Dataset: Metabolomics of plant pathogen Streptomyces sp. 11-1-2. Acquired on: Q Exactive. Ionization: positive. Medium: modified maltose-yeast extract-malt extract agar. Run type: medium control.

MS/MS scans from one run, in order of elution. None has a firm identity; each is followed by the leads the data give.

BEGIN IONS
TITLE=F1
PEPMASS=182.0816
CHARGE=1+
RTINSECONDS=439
87.0446 29 C4H7O2+ loss of C5H5NO
91.0546 16 C7H7+ loss of C2H5NO3
94.0655 17 C6H8N+ loss of C3H4O3
96.0448 40 C5H6NO+ loss of C4H6O2
103.0545 17 C8H7+ loss of CH5NO3
119.0493 16 C8H7O+ loss of CH5NO2
121.0650 17 C8H9O+ loss of CH3NO2
122.0597 31 C7H8NO+ loss of C2H4O2
123.0442 24 C7H7O2+ loss of C2H5NO
136.0758 75 C8H10NO+ loss of CH2O2
164.0703 70 C9H10NO2+ loss of H2O
164.1069 84
165.0544 15 C9H9O3+ loss of NH3
182.0801 100 C9H12NO3+ precursor
END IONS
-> Likely formula C9H11NO3 ([M+H]+, ion C9H12NO3+). A better scan would help confirm this.

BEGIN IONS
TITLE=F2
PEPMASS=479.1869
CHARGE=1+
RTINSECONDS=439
70.0658 14 C4H8N+
84.0449 10 C4H6NO+
110.0715 15
116.0709 12 C5H10NO2+
126.0551 30 C6H8NO2+
138.0550 100 C7H8NO2+
139.0585 39
140.0604 17
144.0656 20 C6H10NO3+
168.0654 23 C8H10NO3+
186.0761 18 C8H12NO4+
204.0866 27 C8H14NO5+
205.0900 14
206.0913 16
END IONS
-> [M+H-H2O]+ of C19H32N2O13; probably (NAG)(NAM)-None, CC(=O)NC1C(OC2C(CO)OC(O)C(NC(C)=O)C2OC(C)C(=O)O)OC(CO)C(O)C1O or a near isomer. Class: Organooxygen compounds.
Structure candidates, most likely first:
  0.07 (NAG)(NAM)-None, CC(=O)NC1C(OC2C(CO)OC(O)C(NC(C)=O)C2OC(C)C(=O)O)OC(CO)C(O)C1O as [M+H-H2O]+
  0.04 (NAG)(anNAM)-None, CC(=O)NC1C(OC2C3COC(O3)C(NC(C)=O)C2OC(C)C(=O)O)OC(CO)C(O)C1O as [M+H]+
  0.89 not listed

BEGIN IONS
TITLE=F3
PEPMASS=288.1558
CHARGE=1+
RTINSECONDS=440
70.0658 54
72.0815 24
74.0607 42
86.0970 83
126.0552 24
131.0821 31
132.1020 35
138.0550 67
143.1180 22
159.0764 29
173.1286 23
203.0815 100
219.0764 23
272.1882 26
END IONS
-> Fragments with one fitting formula: 173.1286 C8H17N2O2+, 159.0764 C6H11N2O3+, 143.1180 C7H15N2O+, 138.0550 C7H8NO2+, 132.1020 C6H14NO2+, 131.0821 C5H11N2O2+, 126.0552 C6H8NO2+, 86.0970 C5H12N+. Commonly read as 86.0970 (leucine or isoleucine immonium), though other structures fit.
